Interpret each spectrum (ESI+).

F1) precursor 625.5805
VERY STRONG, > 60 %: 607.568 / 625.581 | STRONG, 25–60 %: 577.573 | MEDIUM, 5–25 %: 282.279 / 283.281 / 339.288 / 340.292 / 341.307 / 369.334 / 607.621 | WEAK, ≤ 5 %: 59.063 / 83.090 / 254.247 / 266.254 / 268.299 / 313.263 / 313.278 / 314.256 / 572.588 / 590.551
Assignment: Ranked ion formulas (unconfirmed): C38H78N2O2P+ 0.10. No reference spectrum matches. Elutes at 8.8 min.

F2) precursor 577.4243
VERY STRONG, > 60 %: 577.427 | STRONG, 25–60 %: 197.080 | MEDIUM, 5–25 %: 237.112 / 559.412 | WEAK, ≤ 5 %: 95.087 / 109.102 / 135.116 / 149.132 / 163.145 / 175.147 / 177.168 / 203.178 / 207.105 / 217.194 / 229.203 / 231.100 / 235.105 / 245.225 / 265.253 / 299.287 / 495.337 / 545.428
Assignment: Ion formula probably C38H57O4+. Elutes at 8.8 min.
Peak formulas, by exact mass: m/z 577.427 C38H57O4+ (precursor) | m/z 265.253 C18H33O+ | m/z 245.225 C18H29+ | m/z 237.112 C13H17O4+ | m/z 217.194 C16H25+ | m/z 197.080 C10H13O4+ | m/z 149.132 C11H17+ | m/z 109.102 C8H13+

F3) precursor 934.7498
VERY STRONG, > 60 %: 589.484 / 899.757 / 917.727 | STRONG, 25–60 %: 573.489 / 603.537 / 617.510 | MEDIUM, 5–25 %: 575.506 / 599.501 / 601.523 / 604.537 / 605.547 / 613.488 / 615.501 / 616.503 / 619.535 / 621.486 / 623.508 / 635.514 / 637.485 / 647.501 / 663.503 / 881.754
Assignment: Ion formula probably C57H101NNaO7+. This ion alone may not settle the call. Elutes at 8.9 min.
Peak formulas, by exact mass: m/z 917.727 C57H98NaO7+ (loss of NH3) | m/z 881.754 C56H99NO6+• | m/z 647.501 C41H68NaO4+ | m/z 623.508 C41H67O4+ | m/z 617.510 C37H70NaO5+ | m/z 613.488 C39H65O5+ | m/z 605.547 C37H74NaO4+ | m/z 601.523 C39H69O4+

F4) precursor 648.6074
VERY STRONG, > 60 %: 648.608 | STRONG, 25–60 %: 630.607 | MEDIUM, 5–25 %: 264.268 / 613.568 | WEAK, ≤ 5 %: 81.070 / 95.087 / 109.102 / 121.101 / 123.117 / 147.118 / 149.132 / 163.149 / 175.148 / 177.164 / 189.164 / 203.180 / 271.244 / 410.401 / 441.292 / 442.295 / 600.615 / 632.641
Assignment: Fragments with one fitting formula: 163.149 C12H19+, 149.132 C11H17+, 123.117 C9H15+, 109.102 C8H13+, 81.070 C6H9+. Formula: undetermined. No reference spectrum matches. Elutes at 8.9 min.

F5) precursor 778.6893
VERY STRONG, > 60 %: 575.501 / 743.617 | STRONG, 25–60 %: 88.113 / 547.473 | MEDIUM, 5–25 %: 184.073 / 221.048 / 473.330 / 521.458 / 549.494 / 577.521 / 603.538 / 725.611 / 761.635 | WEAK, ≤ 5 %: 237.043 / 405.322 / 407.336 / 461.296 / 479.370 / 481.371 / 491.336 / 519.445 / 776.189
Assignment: Ion formula probably C48H92NO6+. This scan alone may not settle the call. Elutes at 8.9 min.
Peak formulas, by exact mass: m/z 603.538 C39H71O4+ | m/z 577.521 C37H69O4+ | m/z 575.501 C37H67O4+ | m/z 547.473 C35H63O4+ | m/z 521.458 C33H61O4+

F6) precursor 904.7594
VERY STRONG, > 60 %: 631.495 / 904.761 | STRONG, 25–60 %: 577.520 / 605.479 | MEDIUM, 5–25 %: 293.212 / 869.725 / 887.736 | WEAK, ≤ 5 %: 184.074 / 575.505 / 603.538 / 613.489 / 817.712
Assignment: Ion formula probably C55H102NO8+. Elutes at 9.0 min.
Peak formulas, by exact mass: m/z 904.761 C55H102NO8+ (precursor) | m/z 887.736 C55H99O8+ (loss of NH3) | m/z 869.725 C55H97O7+ (loss of H2O + NH3) | m/z 631.495 C39H67O6+ | m/z 605.479 C37H65O6+ | m/z 603.538 C39H71O4+ | m/z 577.520 C37H69O4+ | m/z 293.212 C18H29O3+

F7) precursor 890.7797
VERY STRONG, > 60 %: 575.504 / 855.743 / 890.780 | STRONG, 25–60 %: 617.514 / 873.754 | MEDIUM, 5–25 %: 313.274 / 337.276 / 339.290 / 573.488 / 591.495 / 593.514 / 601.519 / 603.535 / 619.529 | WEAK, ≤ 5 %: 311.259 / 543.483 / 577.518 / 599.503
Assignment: Ion formula probably C55H104NO7+. Elutes at 9.0 min.
Peak formulas, by exact mass: m/z 890.780 C55H104NO7+ (precursor) | m/z 873.754 C55H101O7+ (loss of NH3) | m/z 855.743 C55H99O6+ (loss of H2O + NH3) | m/z 619.529 C39H71O5+ | m/z 617.514 C39H69O5+ | m/z 603.535 C39H71O4+ | m/z 601.519 C39H69O4+ | m/z 593.514 C37H69O5+ | m/z 575.504 C37H67O4+ | m/z 573.488 C37H65O4+ | m/z 339.290 C21H39O3+ | m/z 337.276 C21H37O3+ | m/z 313.274 C19H37O3+

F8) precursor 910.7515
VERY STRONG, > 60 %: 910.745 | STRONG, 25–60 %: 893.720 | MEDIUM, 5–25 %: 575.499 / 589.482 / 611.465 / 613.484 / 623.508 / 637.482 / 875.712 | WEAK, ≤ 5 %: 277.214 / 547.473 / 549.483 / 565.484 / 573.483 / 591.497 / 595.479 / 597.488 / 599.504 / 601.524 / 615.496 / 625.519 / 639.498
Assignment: C57H100NO7+; most likely C57H96O7 as [M+NH4]+. No structure assigned. Elutes at 9.0 min.
Peak formulas, by exact mass: m/z 910.745 C57H100NO7+ (precursor) | m/z 893.720 C57H97O7+ (loss of NH3) | m/z 875.712 C57H95O6+ (loss of H2O + NH3) | m/z 639.498 C41H67O5+ | m/z 637.482 C41H65O5+ | m/z 625.519 C41H69O4+ | m/z 623.508 C41H67O4+ | m/z 615.496 C39H67O5+ | m/z 613.484 C39H65O5+ | m/z 611.465 C39H63O5+ | m/z 599.504 C39H67O4+ | m/z 597.488 C39H65O4+ | m/z 591.497 C37H67O5+ | m/z 589.482 C37H65O5+ | m/z 565.484 C35H65O5+ | m/z 547.473 C35H63O4+

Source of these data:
Source: Mus musculus
Genotype: control (shLacz adenovirus)
Method: positive mode
Treatment: 5% ethanol diet, 10 days
Material: liver tissue (pooled)
Data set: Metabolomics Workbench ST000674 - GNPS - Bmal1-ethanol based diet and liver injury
Tags: Metabolomics Workbench, ST000674, MS analysis
